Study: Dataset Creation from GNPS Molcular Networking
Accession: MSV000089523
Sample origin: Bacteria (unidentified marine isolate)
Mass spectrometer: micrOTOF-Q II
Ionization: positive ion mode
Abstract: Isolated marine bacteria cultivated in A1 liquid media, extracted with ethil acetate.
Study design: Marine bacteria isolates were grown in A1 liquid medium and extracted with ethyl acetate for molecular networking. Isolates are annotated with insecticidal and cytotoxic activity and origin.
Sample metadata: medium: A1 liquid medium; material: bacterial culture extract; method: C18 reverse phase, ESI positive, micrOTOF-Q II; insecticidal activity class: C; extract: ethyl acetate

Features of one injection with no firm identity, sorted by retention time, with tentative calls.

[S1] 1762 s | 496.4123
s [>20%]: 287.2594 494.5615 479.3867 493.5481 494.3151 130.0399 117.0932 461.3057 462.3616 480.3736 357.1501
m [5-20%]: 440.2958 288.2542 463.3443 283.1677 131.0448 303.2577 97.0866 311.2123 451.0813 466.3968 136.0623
Neutral losses: NH3 to 479.3867, CH2O to 466.3968. No formula scored well. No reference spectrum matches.

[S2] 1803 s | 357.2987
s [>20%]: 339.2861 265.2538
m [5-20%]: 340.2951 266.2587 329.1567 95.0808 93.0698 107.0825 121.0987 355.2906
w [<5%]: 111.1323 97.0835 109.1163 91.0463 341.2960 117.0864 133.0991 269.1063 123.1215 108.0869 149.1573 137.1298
C21H41O4+; most likely C21H40O4 as [M+H]+. No structure assigned.
Peak formulas, by exact mass: 93.0698 = C7H9+; 121.0987 = C9H13+; 133.0991 = C10H13+; 265.2538 = C18H33O+ (C3H8O3 lost); 339.2861 = C21H39O3+ (H2O lost)

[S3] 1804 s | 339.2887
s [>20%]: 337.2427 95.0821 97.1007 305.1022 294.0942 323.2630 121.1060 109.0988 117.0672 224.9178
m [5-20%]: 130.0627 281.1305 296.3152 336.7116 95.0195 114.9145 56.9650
Composition C21H39O3+; not identified further. This ion alone may not settle the call.

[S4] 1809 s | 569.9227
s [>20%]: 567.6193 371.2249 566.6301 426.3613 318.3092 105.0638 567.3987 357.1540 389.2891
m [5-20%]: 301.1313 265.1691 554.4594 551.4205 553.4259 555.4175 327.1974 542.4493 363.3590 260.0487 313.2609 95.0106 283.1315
Fragments with one fitting formula: 105.0638 C3H9N2O2+. No formula scored well. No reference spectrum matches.

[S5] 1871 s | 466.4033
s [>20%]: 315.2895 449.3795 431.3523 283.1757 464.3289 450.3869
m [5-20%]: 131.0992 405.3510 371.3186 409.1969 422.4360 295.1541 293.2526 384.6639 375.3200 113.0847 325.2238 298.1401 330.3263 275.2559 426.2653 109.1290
Candidate ion formulas, none certain: C32H52NO+ (49% of fragment height). The first would be C32H51NO as [M+H]+. Under C32H52NO+: peaks explained: 449.3795 C32H49O+, 405.3510 C30H45+. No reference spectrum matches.

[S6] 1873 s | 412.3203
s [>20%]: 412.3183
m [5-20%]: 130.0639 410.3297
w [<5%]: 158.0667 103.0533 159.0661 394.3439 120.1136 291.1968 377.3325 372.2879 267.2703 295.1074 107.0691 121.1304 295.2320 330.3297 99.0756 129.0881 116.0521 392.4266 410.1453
Best ion formula, uncertain: C27H42NO2+.
Peak formulas, by exact mass: 103.0533 = C8H7+; 130.0639 = C9H8N+; 372.2879 = C24H38NO2+ (C3H4 lost); 412.3183 = precursor

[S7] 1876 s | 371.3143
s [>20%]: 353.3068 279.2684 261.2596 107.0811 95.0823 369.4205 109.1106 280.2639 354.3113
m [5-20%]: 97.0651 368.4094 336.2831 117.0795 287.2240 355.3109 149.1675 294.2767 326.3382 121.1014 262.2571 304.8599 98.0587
Best ion formula, uncertain: C22H43O4+.

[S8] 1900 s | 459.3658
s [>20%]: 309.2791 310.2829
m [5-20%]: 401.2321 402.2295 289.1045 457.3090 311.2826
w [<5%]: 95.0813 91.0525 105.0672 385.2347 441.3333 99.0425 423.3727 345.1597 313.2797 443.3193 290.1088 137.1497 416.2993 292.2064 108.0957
Likely the lipid FA 18:1 ester of tetraethylene glycol (C26H50O6, [M+H]+).
Peak formulas, by exact mass: 309.2791 = C20H37O2+ (C6H14O4 lost)

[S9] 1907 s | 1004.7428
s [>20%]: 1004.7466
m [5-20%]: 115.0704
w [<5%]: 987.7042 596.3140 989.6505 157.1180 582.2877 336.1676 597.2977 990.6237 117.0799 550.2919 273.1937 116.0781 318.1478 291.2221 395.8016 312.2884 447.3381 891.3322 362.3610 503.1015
Neutral losses: NH3 to 987.7042. No formula scored well. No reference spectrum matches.

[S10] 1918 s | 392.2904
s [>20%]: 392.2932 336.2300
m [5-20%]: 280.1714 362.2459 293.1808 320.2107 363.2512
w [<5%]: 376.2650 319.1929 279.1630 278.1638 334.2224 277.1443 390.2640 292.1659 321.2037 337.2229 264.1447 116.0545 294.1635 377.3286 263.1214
Candidate ion formulas, none certain: C27H38NO+ (67% of fragment height). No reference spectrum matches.

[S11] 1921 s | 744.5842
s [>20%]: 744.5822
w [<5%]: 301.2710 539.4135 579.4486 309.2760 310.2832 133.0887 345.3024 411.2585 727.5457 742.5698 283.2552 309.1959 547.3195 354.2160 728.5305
Candidate ion formulas, none certain: C42H83NO7P+ (90% of fragment height). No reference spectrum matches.

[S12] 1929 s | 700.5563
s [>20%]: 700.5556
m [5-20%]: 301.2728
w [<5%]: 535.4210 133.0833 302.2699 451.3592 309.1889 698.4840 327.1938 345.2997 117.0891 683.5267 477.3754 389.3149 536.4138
Neutral losses: NH3 to 683.5267. Candidate ion formulas, none certain: C42H74N3O5+ (94% of fragment height). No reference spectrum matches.

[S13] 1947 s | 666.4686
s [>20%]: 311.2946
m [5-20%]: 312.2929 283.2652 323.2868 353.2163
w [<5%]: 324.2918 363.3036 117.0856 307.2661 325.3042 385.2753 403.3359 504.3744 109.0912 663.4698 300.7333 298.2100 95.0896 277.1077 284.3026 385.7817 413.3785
Candidate ion formulas, none certain: C34H69NO9P+ (78% of fragment height). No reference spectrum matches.

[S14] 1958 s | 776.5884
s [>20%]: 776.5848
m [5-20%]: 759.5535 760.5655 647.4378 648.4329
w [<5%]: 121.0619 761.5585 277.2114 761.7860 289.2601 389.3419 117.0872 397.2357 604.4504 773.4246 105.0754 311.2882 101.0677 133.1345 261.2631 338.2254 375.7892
Neutral losses: NH3 to 759.5535. Fragments with one fitting formula: 133.1345 C6H17N2O+. No formula scored well. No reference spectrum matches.

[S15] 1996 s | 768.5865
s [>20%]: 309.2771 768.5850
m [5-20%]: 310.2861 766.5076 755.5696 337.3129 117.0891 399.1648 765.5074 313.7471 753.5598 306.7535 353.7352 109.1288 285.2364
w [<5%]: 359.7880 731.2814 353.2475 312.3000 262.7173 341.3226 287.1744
Best ion formula, uncertain: C40H82NO12+. This ion alone may not settle the call.
Peak formulas, by exact mass: 117.0891 = C6H13O2+; 309.2771 = C20H37O2+; 341.3226 = C25H41+; 768.5850 = precursor

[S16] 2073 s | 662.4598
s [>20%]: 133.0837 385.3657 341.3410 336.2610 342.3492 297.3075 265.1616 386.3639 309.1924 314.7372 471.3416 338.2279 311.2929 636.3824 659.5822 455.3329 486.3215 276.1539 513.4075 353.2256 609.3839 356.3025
Candidate ion formulas, none certain: C38H64NO8+ (77% of fragment height). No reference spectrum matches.

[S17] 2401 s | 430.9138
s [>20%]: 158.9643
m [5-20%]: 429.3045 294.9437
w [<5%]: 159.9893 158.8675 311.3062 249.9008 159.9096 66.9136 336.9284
Reads as inorganic or metal-containing ion.
